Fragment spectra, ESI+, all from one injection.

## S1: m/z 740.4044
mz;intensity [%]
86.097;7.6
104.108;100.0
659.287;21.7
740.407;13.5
Small ions: 104.108 C5H14NO+, 86.097 C5H12N+. Possible markers: 104.108 (choline). Formula: undetermined. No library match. Retention time: 11.9 min.

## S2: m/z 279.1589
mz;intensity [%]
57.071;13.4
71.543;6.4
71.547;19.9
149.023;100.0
Tentatively Dibutyl phthalate, CCCCOC(=O)c1ccccc1C(=O)OCCCC or a related isomer (C16H22O4, [M+H]+). Retention time: 12.0 min.
Peak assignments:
149.023 = C8H5O3+ (C8H18O lost)
57.071 = C4H9+
Structure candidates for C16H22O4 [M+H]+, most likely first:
43% Dibutyl phthalate, CCCCOC(=O)c1ccccc1C(=O)OCCCC
9% Diisobutyl phthalate, CC(C)COC(=O)c1ccccc1C(=O)OCC(C)C
5% Octyl hydrogen phthalate, CCCCCCCCOC(=O)c1ccccc1C(=O)O
4% Butyl isobutyl phthalate, CCCCOC(=O)c1ccccc1C(=O)OCC(C)C
39% not listed

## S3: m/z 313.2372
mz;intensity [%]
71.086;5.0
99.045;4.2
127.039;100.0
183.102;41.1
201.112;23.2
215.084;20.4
Ion C18H33O4+, likely [M+H]+ of C18H32O4; structure open. Retention time: 12.1 min.
Peak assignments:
201.112 = C10H17O4+ (C8H16 lost)
183.102 = C10H15O3+ (C8H18O lost)
127.039 = C6H7O3+ (C12H26O lost)
99.045 = C5H7O2+
71.086 = C5H11+

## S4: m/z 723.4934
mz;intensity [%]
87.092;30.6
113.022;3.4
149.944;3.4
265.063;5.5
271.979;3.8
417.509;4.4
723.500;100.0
The ion is C39H73NaO8P+. A better scan would help confirm this. Retention time: 12.1 min.

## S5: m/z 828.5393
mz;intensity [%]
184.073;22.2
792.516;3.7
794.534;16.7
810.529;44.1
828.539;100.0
Ion C44H79NO11P+, likely [M+H]+ of C44H78NO11P; structure open. A better scan would help confirm this. Retention time: 12.1 min.
Peak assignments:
828.539 = C44H79NO11P+ (precursor)
810.529 = C44H77NO10P+ (H2O lost)
792.516 = C44H75NO9P+ (2 H2O lost)
184.073 = C5H15NO4P+
Structure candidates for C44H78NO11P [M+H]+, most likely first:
37% CCCCCC=CCC1C(=CC2OC2CCCC(=O)OC(COC(=O)CCCCCCCCCCCCCCC)COP(=O)([O-])OCC[N+](C)(C)C)C(=O)CC1O
4% CCCCCCCCCCCCCCCC(=O)OCC(COP(=O)([O-])OCC[N+](C)(C)C)OC(=O)CCCC=CCC1OC1C=C1C(=O)CC(O)C1CCCCC
3% CCCCCC=CCC1OC1C=C1C(=O)CC(O)C1CCCC(=O)OC(COC(=O)CCCCCCCCCCCCCCC)COP(=O)([O-])OCC[N+](C)(C)C
56% not listed

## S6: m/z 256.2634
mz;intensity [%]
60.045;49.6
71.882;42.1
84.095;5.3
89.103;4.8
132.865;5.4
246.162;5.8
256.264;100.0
Ion formula probably C16H34NO+. Retention time: 12.1 min.

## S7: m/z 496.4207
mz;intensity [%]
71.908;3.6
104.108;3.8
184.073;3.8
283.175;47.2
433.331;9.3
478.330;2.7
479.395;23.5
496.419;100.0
Ion formula probably C26H58NO7+. The call may need more than this one scan. Retention time: 12.1 min.
Peak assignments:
496.419 = C26H58NO7+ (precursor)
479.395 = C26H55O7+ (NH3 lost)
283.175 = C12H27O7+
Structure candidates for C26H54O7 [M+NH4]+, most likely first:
33% 3,6,9,12,15,18-Hexaoxadotriacontan-1-ol, CCCCCCCCCCCCCCOCCOCCOCCOCCOCCOCCO
67% not listed

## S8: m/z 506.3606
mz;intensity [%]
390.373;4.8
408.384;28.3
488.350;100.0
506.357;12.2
Ion C26H53NO6P+, likely [M+H]+ of C26H52NO6P; structure open. Retention time: 12.2 min.
Peak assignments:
506.357 = C26H53NO6P+ (precursor)
488.350 = C26H51NO5P+ (H2O lost)
408.384 = C26H50NO2+ (H3PO4 lost)

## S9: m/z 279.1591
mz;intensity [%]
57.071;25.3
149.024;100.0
Ion C16H23O4+, likely [M+H]+ of C16H22O4; structure open. Likely class: Benzene and substituted derivatives. Retention time: 12.2 min.
Peak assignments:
149.024 = C8H5O3+ (C8H18O lost)
57.071 = C4H9+
Structure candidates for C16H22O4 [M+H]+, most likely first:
30% Dibutyl phthalate, CCCCOC(=O)c1ccccc1C(=O)OCCCC
7% Diisobutyl phthalate, CC(C)COC(=O)c1ccccc1C(=O)OCC(C)C
63% not listed

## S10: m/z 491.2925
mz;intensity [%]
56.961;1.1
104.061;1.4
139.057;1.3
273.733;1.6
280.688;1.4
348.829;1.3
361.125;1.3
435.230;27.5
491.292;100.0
Ion C28H44O5P+, likely [M+H]+ of C28H43O5P; structure open. A better scan would help confirm this. Retention time: 12.2 min.
Peak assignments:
491.292 = C28H44O5P+ (precursor)
435.230 = C24H36O5P+ (C4H8 lost)

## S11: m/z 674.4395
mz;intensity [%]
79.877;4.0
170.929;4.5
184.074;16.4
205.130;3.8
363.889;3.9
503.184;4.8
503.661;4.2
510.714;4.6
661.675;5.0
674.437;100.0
Likely the lipid PS O-29:3 (C35H64NO9P, [M+H]+). Retention time: 12.2 min.

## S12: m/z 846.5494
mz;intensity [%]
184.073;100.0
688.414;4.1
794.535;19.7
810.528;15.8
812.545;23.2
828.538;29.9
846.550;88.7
Neutral losses: H2O to 828.538, 2 H2O to 810.528. Formula: undetermined. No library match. Retention time: 12.2 min.

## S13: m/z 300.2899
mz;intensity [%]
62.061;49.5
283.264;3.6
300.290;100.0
Tentatively Palmitoylethanolamide, CCCCCCCCCCCCCCCC(=O)NCCO or a related isomer (C18H37NO2, [M+H]+). Retention time: 12.3 min.
Peak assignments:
300.290 = C18H38NO2+ (precursor)
283.264 = C18H35O2+ (NH3 lost)
62.061 = C2H8NO+
Structure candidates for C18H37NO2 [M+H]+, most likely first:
60% Palmitoylethanolamide, CCCCCCCCCCCCCCCC(=O)NCCO
40% not listed

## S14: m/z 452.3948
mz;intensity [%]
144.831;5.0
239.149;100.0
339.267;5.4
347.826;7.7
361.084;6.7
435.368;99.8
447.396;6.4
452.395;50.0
Ion formula probably C24H54NO6+. Retention time: 12.3 min.
Peak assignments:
452.395 = C24H54NO6+ (precursor)
435.368 = C24H51O6+ (NH3 lost)
239.149 = C10H23O6+
Structure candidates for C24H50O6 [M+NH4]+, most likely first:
14% CCCCCCCCCCCCCCOCCOCCOCCOCCOCCO
86% not listed

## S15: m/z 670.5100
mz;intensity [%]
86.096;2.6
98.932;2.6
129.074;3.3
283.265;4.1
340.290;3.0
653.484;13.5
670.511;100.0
Ion C34H72NO11+, likely [M+NH4]+ of C34H68O11; structure open. A better scan would help confirm this. Retention time: 12.4 min.
Peak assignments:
670.511 = C34H72NO11+ (precursor)
653.484 = C34H69O11+ (NH3 lost)
283.265 = C18H35O2+
Structure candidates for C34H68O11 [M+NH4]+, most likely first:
46% CCCCCCCCCCCCCCCC(=O)OCCOCCOCCOCCOCCOCCOCCOCCOCCO
54% not listed

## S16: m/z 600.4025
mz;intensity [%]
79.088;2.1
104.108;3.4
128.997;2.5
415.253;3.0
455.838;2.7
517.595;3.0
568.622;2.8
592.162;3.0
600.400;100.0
A weak lead: LPC 24:4, C32H58NO7P, [M+H]+. Retention time: 12.4 min.

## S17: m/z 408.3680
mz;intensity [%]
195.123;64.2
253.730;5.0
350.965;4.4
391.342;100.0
Ion C22H50NO5+, likely [M+NH4]+ of C22H46O5; structure open. A better scan would help confirm this. Retention time: 12.5 min.
Peak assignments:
391.342 = C22H47O5+ (NH3 lost)
195.123 = C8H19O5+
Structure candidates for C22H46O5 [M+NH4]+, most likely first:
45% 2-[2-[2-(2-tetradecoxyethoxy)ethoxy]ethoxy]ethanol, CCCCCCCCCCCCCCOCCOCCOCCOCCO
55% not listed

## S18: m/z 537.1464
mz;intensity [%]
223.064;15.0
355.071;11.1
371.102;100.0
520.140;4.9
Reads as siloxane background ion. A better scan would help confirm this. Retention time: 12.5 min.

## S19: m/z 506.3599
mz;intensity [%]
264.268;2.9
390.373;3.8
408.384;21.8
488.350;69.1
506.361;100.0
Ion C26H53NO6P+, likely [M+H]+ of C26H52NO6P; structure open. Retention time: 12.5 min.
Peak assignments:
506.361 = C26H53NO6P+ (precursor)
488.350 = C26H51NO5P+ (H2O lost)
408.384 = C26H50NO2+ (H3PO4 lost)
264.268 = C18H34N+

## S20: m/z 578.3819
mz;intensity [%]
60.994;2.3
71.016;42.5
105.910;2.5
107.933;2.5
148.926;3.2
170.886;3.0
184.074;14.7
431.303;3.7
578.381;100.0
The ion is C29H57NO8P+. A better scan would help confirm this. Retention time: 12.6 min.

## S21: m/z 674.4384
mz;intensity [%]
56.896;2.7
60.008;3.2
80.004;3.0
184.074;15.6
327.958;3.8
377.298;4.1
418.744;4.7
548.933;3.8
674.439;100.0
A weak lead: PS O-29:3, C35H64NO9P, [M+H]+. Retention time: 12.6 min.
Peak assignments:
674.439 = C35H65NO9P+ (precursor)
184.074 = C5H15NO4P+
60.008 = CH2NO2+

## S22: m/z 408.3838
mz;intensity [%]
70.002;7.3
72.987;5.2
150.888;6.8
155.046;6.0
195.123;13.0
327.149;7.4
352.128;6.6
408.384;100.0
The ion is C26H50NO2+. A better scan would help confirm this. Retention time: 12.8 min.

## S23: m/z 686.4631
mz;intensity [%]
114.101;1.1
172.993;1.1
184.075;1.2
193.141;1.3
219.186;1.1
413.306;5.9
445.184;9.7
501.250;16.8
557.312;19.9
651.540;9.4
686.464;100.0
Ion C40H64NO8+, likely [M+NH4]+ of C40H60O8; structure open. A better scan would help confirm this. Retention time: 12.9 min.
Peak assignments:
686.464 = C40H64NO8+ (precursor)
557.312 = C32H45O8+ (C8H19N lost)
501.250 = C28H37O8+ (C12H27N lost)
445.184 = C24H29O8+
413.306 = C27H41O3+
184.075 = C12H10NO+
Structure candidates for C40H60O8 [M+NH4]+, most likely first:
12% CC(C)(C)c1cc(CCC(=O)OCC2(COC(=O)CCc3cc(C(C)(C)C)c(O)c(C(C)(C)C)c3)COCOC2)cc(C(C)(C)C)c1O (in silico)
88% not listed

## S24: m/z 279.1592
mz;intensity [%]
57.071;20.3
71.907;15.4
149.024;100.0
Ion C16H23O4+, likely [M+H]+ of C16H22O4; structure open. Retention time: 12.9 min.
Peak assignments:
149.024 = C8H5O3+ (C8H18O lost)
57.071 = C4H9+
Structure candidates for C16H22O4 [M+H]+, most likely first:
30% Dibutyl phthalate, CCCCOC(=O)c1ccccc1C(=O)OCCCC
7% Diisobutyl phthalate, CC(C)COC(=O)c1ccccc1C(=O)OCC(C)C
63% not listed

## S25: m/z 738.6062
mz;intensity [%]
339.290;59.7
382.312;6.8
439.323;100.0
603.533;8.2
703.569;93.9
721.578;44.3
Neutral losses: NH3 to 721.578, H2O + NH3 to 703.569. Formula: undetermined. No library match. Retention time: 12.9 min.

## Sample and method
Sample origin: Mus musculus
MS platform: Q Exactive
Sample: material: whole brain; extract: chloroform lipid extract, 3x diluted; genotype: wild type
Title: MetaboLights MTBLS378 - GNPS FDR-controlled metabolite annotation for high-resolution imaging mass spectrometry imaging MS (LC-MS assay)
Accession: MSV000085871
